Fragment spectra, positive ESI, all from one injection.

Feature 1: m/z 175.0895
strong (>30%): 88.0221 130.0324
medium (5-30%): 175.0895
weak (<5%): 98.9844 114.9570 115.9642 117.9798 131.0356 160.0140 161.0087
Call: Losses from the precursor: C2H7N to 130.0324. Ion C7H15N2OS+, likely [M+H]+ of C7H14N2OS; structure open. Eluted at 27.3 min. Collision energy 30.
Ranked candidates for C7H14N2OS [M+H]+: N,N-dimethylmorpholine-4-carbothioamide, CN(C)C(=S)N1CCOCC1 (36%); not listed (64%)

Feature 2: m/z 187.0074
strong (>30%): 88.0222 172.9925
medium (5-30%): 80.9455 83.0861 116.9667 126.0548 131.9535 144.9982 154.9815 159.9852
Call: No formula scored well. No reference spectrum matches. The spectrum may be mixed. Eluted at 27.4 min. Collision energy 30.

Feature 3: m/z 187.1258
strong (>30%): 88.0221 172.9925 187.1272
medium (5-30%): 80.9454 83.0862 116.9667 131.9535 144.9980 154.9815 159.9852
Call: Ion C9H19N2S+, likely [M+H]+ of C9H18N2S; structure open. Eluted at 27.4 min. Collision energy 30.
Ranked candidates for C9H18N2S [M+H]+: 3-cyclohexyl-1,1-dimethylthiourea, CN(C)C(=S)NC1CCCCC1 (53%); not listed (47%)

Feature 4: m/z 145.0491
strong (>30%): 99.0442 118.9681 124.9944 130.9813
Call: Losses from the precursor: CH2O2 to 99.0442. The ion is C6H9O4+. Some main peaks are unassigned, so the spectrum may be mixed. Eluted at 27.4 min. Collision energy 30.

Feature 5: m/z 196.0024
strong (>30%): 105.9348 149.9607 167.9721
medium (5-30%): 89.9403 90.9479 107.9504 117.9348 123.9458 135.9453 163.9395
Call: Likely inorganic or metal-containing ion. Eluted at 27.3 min. Collision energy 30.

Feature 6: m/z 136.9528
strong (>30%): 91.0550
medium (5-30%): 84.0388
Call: Probably not a sample metabolite as such: iron adduct ion, FeCH5O4+. This scan alone may not settle the call. Eluted at 27.4 min. Collision energy 30.

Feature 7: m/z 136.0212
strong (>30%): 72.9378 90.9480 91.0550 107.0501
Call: Best ion formula, uncertain: C7H6NS+. This scan alone may not settle the call. Eluted at 27.4 min. Collision energy 30.

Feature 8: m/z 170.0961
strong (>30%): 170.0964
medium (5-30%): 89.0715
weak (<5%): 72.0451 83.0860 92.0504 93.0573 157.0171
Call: Losses from the precursor: C6H6 to 92.0504. The ion is C12H12N+. Eluted at 27.4 min. Collision energy 30.

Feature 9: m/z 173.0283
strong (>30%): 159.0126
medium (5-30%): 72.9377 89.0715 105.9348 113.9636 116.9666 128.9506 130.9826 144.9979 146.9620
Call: Likely inorganic or metal-containing ion. Eluted at 27.4 min. Collision energy 30.

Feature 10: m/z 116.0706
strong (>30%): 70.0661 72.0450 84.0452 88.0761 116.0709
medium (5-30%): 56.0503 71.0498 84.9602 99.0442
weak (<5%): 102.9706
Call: Losses from the precursor: CO to 88.0761, CH4O to 84.0452, CH2O2 to 70.0661, C2H4O2 to 56.0503. Ion C5H10NO2+, likely [M+H]+ of C5H9NO2; structure open. Eluted at 27.4 min. Collision energy 30.

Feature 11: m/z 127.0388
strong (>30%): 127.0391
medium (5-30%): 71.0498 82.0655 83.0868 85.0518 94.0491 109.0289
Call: Losses from the precursor: H2O to 109.0289. Best ion formula, uncertain: C6H7O3+. Eluted at 27.3 min. Collision energy 30.

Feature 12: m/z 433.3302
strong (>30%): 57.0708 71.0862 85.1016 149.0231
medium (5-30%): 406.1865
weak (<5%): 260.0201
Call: Peaks explained: 149.0231 C8H5O3+, 85.1016 C6H13+, 71.0862 C5H11+, 57.0708 C4H9+. Ion C27H45O4+, likely [M+H]+ of C27H44O4; structure open. Class: Benzene and substituted derivatives. Eluted at 27.3 min. Collision energy 30.
Ranked candidates for C27H44O4 [M+H]+: CC(C)CCCCCCCOC(=O)c1ccccc1C(=O)OCCCCCCC(C)C (14%); 2-O-decyl 1-O-nonyl benzene-1,2-dicarboxylate, CCCCCCCCCCOC(=O)c1ccccc1C(=O)OCCCCCCCCC (9%); not listed (77%)

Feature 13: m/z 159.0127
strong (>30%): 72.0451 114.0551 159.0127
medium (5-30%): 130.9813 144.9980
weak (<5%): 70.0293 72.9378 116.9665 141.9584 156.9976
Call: Likely inorganic or metal-containing ion. This scan alone may not settle the call. Eluted at 27.4 min. Collision energy 30.

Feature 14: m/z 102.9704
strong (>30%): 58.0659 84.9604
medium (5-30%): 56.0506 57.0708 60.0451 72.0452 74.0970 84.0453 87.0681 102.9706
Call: Losses from the precursor: H2O to 84.9604. No formula scored well. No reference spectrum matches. Eluted at 27.3 min. Collision energy 30.

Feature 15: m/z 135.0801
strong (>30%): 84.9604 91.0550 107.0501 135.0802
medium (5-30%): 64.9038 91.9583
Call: Losses from the precursor: C2H4 to 107.0501. Ion C9H11O+, likely [M+H]+ of C9H10O; structure open. Eluted at 27.4 min. Collision energy 30.
Ranked candidates for C9H10O [M+H]+: Chavicol, C=CCc1ccc(O)cc1 (34%); 1-ethoxy-4-methylcyclohexa-1,2,3,5-tetraene, CCOC1=C=C=C(C)C=C1 (10%); anol, CC=Cc1ccc(O)cc1 (8%); 3-ethoxybicyclo[4.1.0]hepta-1(6),2,4-triene, CCOc1ccc2c(c1)C2 (5%); not listed (43%)

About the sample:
Species: Homo sapiens
Instrument: Agilent 6545 QTOF
This injection: genotype: control (empty vector); material: breast cancer cells; extract: 80% methanol; strain: MDA-MB-231; chromatography: Reversed phase; Agilent InfityLab Poroshell 120 SB-C18 (100 x 2.1mm, 2.7um)
Dataset: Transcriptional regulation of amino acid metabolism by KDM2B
